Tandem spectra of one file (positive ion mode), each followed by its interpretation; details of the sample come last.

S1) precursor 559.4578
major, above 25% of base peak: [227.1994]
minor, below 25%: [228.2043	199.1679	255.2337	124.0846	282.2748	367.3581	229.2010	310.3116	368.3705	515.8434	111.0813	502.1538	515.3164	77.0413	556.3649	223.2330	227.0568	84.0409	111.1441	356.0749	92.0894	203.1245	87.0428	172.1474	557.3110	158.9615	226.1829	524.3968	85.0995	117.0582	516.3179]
Ion formula probably C32H63O7+. A better scan would help confirm this. Estimated probability 0.89. Retention 9.2 min.
Fragment ions: 227.1994: C14H27O2+; 199.1679: C12H23O2+
Ranked candidates for C32H62O7 [M+H]+: CCCCCCCCCCCC(=O)OCCOCCOCCOCCOC(=O)CCCCCCCCCCC, p=12%; something else, p=88%

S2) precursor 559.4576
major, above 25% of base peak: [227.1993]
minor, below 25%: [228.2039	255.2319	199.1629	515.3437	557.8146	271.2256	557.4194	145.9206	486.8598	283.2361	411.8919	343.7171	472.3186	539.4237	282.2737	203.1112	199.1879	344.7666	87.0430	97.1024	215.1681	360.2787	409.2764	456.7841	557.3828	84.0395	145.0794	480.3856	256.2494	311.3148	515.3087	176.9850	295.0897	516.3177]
C32H63O7+; most likely C32H62O7 as [M+H]+. No structure assigned. A better scan would help confirm this. Estimated probability 0.84. Retention 9.2 min.
Fragment ions: 255.2319: C16H31O2+; 227.1993: C14H27O2+
Ranked candidates: CCCCCCCCCCCC(=O)OCCOCCOCCOCCOC(=O)CCCCCCCCCCC as [M+H]+, p=45%; CCCCCCCCCCCC(=O)OCCOCCOCCOCCOCCOCCOCCCCCCCC as [M+H-H2O]+, p=7%; something else, p=48%

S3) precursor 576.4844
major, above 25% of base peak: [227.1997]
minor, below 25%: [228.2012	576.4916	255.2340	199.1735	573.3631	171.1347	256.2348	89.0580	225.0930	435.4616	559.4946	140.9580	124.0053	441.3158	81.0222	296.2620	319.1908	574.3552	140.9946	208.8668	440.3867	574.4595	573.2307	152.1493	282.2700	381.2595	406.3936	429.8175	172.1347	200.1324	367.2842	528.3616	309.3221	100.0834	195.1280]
Ion formula probably C32H66NO7+. Another ion of the same compound would help confirm this. Estimated probability 0.90. Retention 9.2 min.
Fragment ions: 227.1997: C14H27O2+

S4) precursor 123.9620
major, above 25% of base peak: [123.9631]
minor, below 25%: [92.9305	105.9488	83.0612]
Reads as inorganic or metal-containing ion. A better scan would help confirm this. Estimated probability 0.55. Retention 9.3 min.

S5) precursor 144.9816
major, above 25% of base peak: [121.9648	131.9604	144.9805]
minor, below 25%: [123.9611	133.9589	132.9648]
Reads as inorganic or metal-containing ion. Estimated probability 0.80. Retention 9.3 min.

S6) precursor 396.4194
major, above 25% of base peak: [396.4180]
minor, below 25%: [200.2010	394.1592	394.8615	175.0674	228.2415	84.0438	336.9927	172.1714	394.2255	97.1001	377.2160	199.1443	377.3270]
Ion formula probably C26H54NO+. Retention 9.4 min.

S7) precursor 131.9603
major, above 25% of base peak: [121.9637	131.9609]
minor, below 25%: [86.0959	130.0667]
Reads as inorganic or metal-containing ion. Estimated probability 0.80. Retention 9.4 min.

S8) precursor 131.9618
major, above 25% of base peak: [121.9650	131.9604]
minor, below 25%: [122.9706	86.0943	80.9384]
Reads as inorganic or metal-containing ion. Estimated probability 0.80. Retention 9.4 min.

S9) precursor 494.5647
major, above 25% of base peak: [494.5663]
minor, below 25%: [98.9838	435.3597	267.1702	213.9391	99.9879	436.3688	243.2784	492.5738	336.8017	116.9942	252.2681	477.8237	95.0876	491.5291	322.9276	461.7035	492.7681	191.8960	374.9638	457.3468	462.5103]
Ion formula probably C34H72N+. A better scan would help confirm this. Retention 9.5 min.

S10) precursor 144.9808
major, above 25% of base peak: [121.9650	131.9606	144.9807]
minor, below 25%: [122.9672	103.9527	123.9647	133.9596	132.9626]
Reads as inorganic or metal-containing ion. Estimated probability 0.80. Retention 9.5 min.

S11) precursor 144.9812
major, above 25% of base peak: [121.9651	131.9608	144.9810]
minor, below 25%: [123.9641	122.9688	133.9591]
Reads as inorganic or metal-containing ion. Estimated probability 0.80. Retention 9.5 min.

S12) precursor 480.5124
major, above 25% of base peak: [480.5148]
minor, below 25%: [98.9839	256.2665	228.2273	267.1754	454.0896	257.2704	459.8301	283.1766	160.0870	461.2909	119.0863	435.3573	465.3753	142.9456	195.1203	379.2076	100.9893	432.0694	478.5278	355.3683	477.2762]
Ion formula probably C32H66NO+. A better scan would help confirm this. Retention 9.5 min.

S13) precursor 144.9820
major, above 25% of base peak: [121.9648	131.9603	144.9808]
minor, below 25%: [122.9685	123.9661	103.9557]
Reads as inorganic or metal-containing ion. Estimated probability 0.80. Retention 9.5 min.

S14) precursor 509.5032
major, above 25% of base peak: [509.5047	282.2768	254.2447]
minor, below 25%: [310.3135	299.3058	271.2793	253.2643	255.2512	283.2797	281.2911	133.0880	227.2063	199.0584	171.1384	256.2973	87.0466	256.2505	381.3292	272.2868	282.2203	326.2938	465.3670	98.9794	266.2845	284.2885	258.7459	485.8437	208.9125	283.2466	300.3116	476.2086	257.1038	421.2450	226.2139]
Ion formula probably C32H65N2O2+. A better scan would help confirm this. Retention 9.7 min.

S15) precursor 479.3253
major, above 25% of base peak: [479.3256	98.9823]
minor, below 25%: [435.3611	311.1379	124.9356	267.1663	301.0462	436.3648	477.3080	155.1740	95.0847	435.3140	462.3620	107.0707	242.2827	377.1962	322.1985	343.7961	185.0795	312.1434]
Low-mass fragments fit 107.0707 C4H11O3+, 95.0847 C7H11+. Retention 9.7 min.

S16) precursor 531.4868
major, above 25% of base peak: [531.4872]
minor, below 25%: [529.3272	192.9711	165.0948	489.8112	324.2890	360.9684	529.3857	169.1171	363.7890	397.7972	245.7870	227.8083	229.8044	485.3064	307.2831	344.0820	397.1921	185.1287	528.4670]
The ion is C32H64N2NaO2+. Another ion of the same compound would help confirm this. Retention 9.7 min.

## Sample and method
Sample origin: Homo sapiens
Acquired on: maXis impact HD
Method: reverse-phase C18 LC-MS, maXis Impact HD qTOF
Material: stool (fecal swab)
Extract: 90% ethanol-water
Dataset: American Gut Phase 1 - Metabolomics
Keywords: human, stool, fecal, metabolome
